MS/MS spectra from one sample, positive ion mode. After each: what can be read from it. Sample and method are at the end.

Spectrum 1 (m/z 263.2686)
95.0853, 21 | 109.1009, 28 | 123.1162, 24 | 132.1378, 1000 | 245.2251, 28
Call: Tentative composition C14H35N2O2+. Elutes at 32.9 min.

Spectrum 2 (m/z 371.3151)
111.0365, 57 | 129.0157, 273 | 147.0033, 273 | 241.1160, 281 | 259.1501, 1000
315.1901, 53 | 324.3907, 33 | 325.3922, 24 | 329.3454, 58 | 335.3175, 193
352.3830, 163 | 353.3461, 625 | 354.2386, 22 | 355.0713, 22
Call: Tentative composition C22H43O4+. This scan alone may not settle the call. Some main peaks are unassigned, so the spectrum may be mixed. Elutes at 33.1 min.

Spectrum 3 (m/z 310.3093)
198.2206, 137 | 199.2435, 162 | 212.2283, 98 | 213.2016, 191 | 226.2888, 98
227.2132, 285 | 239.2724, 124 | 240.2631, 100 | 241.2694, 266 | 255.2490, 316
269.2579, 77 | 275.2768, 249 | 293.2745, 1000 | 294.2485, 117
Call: Fragment formulas: 239.2724 C17H35+, 198.2206 C13H28N+. Tentative composition C20H40NO+. Some main peaks are unassigned, so the spectrum may be mixed. Elutes at 33.1 min.

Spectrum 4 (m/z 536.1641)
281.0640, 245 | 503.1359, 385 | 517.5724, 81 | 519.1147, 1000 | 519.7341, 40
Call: Reads as siloxane background ion. This scan alone may not settle the call. Elutes at 33.3 min.

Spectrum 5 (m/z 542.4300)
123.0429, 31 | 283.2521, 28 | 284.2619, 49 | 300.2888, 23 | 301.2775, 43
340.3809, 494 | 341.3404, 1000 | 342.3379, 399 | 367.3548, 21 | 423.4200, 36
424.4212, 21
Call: Tentative composition C31H58NO6+. The selected precursor is its M+2 isotope peak. Elutes at 33.4 min.

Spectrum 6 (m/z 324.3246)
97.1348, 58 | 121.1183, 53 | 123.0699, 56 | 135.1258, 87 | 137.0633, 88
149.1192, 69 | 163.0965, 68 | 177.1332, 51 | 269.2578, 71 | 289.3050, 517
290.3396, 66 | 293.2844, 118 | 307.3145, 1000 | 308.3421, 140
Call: Composition C21H42NO+; not identified further. This scan alone may not settle the call. Some main peaks are unassigned, so the spectrum may be mixed. Elutes at 33.4 min.

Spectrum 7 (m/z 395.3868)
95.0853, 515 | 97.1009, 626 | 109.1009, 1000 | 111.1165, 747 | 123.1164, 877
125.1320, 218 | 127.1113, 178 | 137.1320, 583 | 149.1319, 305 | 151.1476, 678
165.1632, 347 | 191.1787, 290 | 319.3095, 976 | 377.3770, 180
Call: C26H51O2+; most likely C26H50O2 as [M+H]+. No structure assigned. Elutes at 33.5 min.

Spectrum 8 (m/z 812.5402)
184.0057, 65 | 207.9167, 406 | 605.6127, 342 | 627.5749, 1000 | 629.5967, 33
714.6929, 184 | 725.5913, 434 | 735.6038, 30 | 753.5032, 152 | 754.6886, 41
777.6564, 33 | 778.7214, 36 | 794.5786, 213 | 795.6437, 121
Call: Tentative composition C44H79NO10P+. Elutes at 33.6 min.

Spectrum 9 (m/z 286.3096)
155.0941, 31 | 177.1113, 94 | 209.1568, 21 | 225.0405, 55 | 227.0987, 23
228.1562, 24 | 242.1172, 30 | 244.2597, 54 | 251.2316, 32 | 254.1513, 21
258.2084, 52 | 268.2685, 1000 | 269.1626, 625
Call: Tentative composition C18H40NO+. This scan alone may not settle the call. Some main peaks are unassigned, so the spectrum may be mixed. Elutes at 33.6 min.

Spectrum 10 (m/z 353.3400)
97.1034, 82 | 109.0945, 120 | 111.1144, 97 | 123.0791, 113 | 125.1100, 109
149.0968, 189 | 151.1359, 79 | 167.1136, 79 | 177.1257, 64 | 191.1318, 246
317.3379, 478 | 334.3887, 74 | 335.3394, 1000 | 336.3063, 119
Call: Composition C23H45O2+; not identified further. This scan alone may not settle the call. Some main peaks are unassigned, so the spectrum may be mixed. Elutes at 33.7 min.

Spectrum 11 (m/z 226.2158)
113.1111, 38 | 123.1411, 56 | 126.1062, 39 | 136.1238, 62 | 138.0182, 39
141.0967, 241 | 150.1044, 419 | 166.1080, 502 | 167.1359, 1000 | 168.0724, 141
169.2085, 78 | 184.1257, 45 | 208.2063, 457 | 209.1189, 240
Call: Tentative composition C14H28NO+. Some main peaks are unassigned, so the spectrum may be mixed. Elutes at 33.7 min.

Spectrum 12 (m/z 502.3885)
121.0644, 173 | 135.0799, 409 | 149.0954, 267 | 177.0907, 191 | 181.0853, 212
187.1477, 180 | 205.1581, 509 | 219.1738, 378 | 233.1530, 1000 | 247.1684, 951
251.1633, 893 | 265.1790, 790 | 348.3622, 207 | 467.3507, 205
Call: Formula candidates: C31H52NO4+ (100% of fragment height); C28H56NO4S+ (96% of fragment height). Assuming C31H52NO4+: main product ions: 265.1790 C16H25O3+, 251.1633 C15H23O3+, 247.1684 C16H23O2+, 233.1530 C15H21O2+, 205.1581 C14H21O+, 135.0799 C9H11O+. Losses from the precursor: H2O + NH3 to 467.3507. Elutes at 33.7 min.

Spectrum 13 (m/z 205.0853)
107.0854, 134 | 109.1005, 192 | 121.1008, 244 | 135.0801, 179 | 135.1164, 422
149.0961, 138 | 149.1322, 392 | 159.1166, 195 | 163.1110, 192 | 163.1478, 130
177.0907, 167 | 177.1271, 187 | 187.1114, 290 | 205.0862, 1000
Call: Assigned ions: 177.0907 C11H13O2+, 135.0801 C9H11O+, 121.1008 C9H13+. Composition C12H13O3+; not identified further. Elutes at 33.8 min.

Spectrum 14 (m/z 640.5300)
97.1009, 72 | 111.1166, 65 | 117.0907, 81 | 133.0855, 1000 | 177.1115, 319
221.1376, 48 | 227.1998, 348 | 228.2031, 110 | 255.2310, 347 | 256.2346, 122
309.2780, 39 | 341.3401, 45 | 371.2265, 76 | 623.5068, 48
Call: Tentatively CCCCCCCCCCCCCCCCCCOCCOCCOCCOCCOCCOCCOCCOCCO or a related isomer (C34H70O9, [M+NH4]+). This scan alone may not settle the call. Elutes at 33.8 min.
Structure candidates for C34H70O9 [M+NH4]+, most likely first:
54% CCCCCCCCCCCCCCCCCCOCCOCCOCCOCCOCCOCCOCCOCCO
46% other

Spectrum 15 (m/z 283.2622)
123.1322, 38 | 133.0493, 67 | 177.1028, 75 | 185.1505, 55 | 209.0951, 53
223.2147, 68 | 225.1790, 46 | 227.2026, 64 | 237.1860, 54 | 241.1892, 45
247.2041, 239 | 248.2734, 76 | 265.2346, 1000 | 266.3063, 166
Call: Tentative composition C18H35O2+. May be an in-source fragment. Some main peaks are unassigned, so the spectrum may be mixed. Elutes at 34.0 min.

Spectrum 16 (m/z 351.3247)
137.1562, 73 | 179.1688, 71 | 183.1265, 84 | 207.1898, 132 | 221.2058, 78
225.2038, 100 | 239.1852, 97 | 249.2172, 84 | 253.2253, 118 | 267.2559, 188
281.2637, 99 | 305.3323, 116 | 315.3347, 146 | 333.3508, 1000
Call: Composition C23H43O2+; not identified further. This scan alone may not settle the call. Some main peaks are unassigned, so the spectrum may be mixed. Elutes at 34.1 min.

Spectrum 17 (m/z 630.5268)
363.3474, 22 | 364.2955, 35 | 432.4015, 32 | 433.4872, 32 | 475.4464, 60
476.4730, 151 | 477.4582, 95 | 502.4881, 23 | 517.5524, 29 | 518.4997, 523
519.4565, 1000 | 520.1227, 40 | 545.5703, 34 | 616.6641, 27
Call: Reads as inorganic or metal-containing ion. This scan alone may not settle the call. Elutes at 34.1 min.

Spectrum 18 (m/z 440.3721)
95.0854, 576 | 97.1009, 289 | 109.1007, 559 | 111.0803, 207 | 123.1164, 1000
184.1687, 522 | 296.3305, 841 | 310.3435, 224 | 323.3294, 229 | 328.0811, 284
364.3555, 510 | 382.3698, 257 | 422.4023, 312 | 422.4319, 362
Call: Tentative composition C26H50NO4+. Elutes at 34.1 min.

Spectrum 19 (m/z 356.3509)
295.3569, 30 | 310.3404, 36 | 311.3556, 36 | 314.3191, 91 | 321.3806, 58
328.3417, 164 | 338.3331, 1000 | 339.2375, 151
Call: Tentative composition C22H46NO2+. Some main peaks are unassigned, so the spectrum may be mixed. Elutes at 34.2 min.

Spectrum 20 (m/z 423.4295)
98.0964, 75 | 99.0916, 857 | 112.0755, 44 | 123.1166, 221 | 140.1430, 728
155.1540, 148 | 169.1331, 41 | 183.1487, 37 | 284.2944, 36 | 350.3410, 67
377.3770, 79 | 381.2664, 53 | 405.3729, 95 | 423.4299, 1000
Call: C27H55N2O+; most likely C27H54N2O as [M+H]+. No structure assigned. Elutes at 34.2 min.
Structure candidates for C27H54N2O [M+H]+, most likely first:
46% N-(2,2,6,6-tetramethylpiperidin-4-yl)octadecanamide, CCCCCCCCCCCCCCCCCC(=O)NC1CC(C)(C)NC(C)(C)C1
54% other

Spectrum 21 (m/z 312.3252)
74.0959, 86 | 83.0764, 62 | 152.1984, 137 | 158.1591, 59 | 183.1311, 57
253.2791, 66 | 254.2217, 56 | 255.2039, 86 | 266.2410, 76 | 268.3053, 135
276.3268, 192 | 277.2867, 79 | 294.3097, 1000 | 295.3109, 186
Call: Tentative composition C20H42NO+. Elutes at 34.3 min.

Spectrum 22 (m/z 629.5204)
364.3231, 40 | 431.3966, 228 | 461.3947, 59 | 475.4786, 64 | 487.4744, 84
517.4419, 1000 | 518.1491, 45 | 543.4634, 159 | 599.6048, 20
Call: Reads as inorganic or metal-containing ion. This scan alone may not settle the call. Elutes at 34.3 min.

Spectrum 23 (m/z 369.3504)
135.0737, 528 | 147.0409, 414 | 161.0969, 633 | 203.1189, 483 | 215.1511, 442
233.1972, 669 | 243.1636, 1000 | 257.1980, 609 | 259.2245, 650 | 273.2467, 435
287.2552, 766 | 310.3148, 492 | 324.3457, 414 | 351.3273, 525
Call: Composition C27H45+; not identified further. This scan alone may not settle the call. Some main peaks are unassigned, so the spectrum may be mixed. Elutes at 34.5 min.

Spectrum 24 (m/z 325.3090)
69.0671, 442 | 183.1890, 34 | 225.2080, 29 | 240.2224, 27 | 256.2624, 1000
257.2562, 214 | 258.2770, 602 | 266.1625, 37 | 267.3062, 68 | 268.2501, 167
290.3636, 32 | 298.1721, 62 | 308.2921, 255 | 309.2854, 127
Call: Tentative composition C21H41O2+. This scan alone may not settle the call. Some main peaks are unassigned, so the spectrum may be mixed. Elutes at 34.5 min.

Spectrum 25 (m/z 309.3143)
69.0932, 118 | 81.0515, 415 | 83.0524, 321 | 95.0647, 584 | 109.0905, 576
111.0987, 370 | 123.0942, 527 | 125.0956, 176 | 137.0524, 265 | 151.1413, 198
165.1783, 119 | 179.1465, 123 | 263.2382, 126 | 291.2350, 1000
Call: Composition C21H41O+; not identified further. This scan alone may not settle the call. Some main peaks are unassigned, so the spectrum may be mixed. Elutes at 34.6 min.

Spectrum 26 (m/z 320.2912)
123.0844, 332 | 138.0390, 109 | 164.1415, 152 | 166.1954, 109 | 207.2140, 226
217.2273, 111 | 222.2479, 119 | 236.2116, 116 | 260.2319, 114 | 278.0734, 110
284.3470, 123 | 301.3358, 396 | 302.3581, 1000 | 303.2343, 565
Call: No confident match or formula. Elutes at 34.8 min.

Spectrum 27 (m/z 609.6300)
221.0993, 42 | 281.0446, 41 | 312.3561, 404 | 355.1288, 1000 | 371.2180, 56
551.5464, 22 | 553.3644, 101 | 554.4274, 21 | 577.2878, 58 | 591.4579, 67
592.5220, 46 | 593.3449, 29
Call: Reads as siloxane background ion. This scan alone may not settle the call. Elutes at 34.8 min.

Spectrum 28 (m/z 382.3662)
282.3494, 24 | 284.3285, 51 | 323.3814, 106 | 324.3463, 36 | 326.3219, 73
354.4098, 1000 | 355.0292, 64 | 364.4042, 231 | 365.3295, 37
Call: Composition C24H48NO2+; not identified further. This scan alone may not settle the call. Some main peaks are unassigned, so the spectrum may be mixed. Elutes at 34.8 min.

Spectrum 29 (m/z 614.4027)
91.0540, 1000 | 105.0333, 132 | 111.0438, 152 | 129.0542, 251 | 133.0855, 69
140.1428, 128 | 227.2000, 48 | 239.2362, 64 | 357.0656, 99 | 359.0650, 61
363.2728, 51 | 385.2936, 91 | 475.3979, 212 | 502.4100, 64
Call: Peaks explained: 385.2936 C22H41O5+, 239.2362 C16H31O+, 129.0542 C6H9O3+, 111.0438 C6H7O2+, 105.0333 C7H5O+, 91.0540 C7H7+. C36H56NO7+; most likely C36H52O7 as [M+NH4]+. No structure assigned. Elutes at 34.9 min.
Structure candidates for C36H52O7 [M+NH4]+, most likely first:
18% CCCCCCCCCCCCCCCC(=O)OCC(O)C1OC(c2ccccc2)OC2COC(c3ccccc3)OC21
10% CC(C)CCCCCCCCCCCCC(=O)OCC(O)C1OC(c2ccccc2)OC2COC(c3ccccc3)OC21
72% other

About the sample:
Species: Homo sapiens
Instrument: LTQ Orbitrap Velos
Preparation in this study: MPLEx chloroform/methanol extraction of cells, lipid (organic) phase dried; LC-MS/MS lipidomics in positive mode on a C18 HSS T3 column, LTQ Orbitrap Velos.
This injection: time: 48 h; method: lipidomics LC-MS/MS, HSST3 column, positive mode; treatment: mock infection (control); material: primary lung fibroblasts
Study: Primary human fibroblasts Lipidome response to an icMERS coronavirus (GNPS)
